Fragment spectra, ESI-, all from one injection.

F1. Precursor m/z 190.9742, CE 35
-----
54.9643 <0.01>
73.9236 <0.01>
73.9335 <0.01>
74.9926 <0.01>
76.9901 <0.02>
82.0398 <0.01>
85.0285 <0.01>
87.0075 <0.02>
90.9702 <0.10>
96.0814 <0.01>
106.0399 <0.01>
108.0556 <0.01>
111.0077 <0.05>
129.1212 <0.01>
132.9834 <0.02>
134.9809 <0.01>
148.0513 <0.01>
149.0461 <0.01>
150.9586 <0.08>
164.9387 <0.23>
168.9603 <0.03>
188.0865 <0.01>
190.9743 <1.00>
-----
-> Low-mass fragments fit 111.0077 C5H3O3-, 87.0075 C3H3O3-. The spectrum may be mixed. RT = 14.7 min

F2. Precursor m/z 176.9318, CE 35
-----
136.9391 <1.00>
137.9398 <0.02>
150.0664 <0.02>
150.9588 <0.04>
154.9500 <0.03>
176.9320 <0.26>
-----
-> Reads as inorganic or metal-containing ion. RT = 14.7 min

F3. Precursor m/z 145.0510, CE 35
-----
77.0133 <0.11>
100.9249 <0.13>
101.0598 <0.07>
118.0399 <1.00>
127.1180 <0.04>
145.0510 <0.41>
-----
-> Losses from the precursor: HCN to 118.0399. Low-mass fragments fit 118.0399 C6H4N3-, 101.0598 C5H9O2-. RT = 14.8 min

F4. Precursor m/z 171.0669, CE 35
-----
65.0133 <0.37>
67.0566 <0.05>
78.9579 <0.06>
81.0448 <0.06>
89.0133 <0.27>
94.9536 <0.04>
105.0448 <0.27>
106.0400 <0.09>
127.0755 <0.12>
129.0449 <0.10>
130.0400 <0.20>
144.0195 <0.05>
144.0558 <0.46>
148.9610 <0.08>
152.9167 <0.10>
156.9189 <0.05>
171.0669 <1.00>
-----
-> Best ion formula, uncertain: C9H7N4-. This spectrum alone may not be enough to confirm it. RT = 14.8 min.
Structure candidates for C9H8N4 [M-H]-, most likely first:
11% 2-(2-phenylhydrazinyl)propanedinitrile, N#CC(C#N)NNc1ccccc1
4% CC(CC(C#N)C#N)C(C#N)C#N (in silico)
3% 2-ethylpropane-1,1,3,3-tetracarbonitrile, CCC(C(C#N)C#N)C(C#N)C#N
82% something else
Peaks:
171.0669: C9H7N4- precursor
144.0558: C8H6N3- (HCN lost)
130.0400: C7H4N3- (C2H3N lost)
129.0449: C8H5N2- (CH2N2 lost)
106.0400: C5H4N3- (C4H3N lost)
105.0448: C6H5N2- (C3H2N2 lost)
65.0133: C3HN2- (C6H6N2 lost)

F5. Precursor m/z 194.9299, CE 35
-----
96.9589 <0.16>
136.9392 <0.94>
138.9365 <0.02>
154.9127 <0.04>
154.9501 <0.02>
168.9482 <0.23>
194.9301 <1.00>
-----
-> Reads as inorganic or metal-containing ion. RT = 14.8 min

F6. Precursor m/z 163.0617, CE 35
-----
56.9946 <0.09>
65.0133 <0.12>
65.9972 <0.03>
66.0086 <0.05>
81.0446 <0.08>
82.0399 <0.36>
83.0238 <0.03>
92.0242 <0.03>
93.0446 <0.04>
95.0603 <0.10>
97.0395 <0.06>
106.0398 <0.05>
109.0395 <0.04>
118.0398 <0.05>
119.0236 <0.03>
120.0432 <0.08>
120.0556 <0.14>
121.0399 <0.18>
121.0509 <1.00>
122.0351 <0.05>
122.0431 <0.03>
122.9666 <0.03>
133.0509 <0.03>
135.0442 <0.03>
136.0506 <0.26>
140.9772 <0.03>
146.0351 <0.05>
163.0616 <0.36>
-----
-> Losses from the precursor: C2H2O to 121.0509, HNCO to 120.0556. Low-mass fragments fit 121.0509 C5H5N4-, 120.0556 C6H6N3-, 95.0603 C5H7N2-, 82.0399 C3H4N3-, 81.0446 C4H5N2-. RT = 14.8 min

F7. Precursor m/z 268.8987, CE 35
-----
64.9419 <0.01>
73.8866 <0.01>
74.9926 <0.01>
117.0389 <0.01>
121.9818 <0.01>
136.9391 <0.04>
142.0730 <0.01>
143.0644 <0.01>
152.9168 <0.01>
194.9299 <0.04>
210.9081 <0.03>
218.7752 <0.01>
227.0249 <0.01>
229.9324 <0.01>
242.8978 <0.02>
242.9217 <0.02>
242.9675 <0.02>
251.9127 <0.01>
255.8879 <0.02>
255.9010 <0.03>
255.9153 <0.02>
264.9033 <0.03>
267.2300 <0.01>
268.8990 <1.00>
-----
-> Reads as inorganic or metal-containing ion. RT = 14.9 min

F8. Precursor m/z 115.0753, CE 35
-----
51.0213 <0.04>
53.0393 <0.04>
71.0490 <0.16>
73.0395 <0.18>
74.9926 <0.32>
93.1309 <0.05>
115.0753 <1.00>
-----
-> Low-mass fragments fit 73.0395 C2H5N2O-, 53.0393 C4H5-. The spectrum may be mixed. RT = 14.9 min

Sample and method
MS platform: Q Exactive
Run type: standard
Method: HILIC negative mode DDA
Material: standard mix of compounds in water
Run details: chromatography: HILIC; SeQuant ZIC- pHILIC (150 x 2.1mm,5um); sample source: Standards
Project: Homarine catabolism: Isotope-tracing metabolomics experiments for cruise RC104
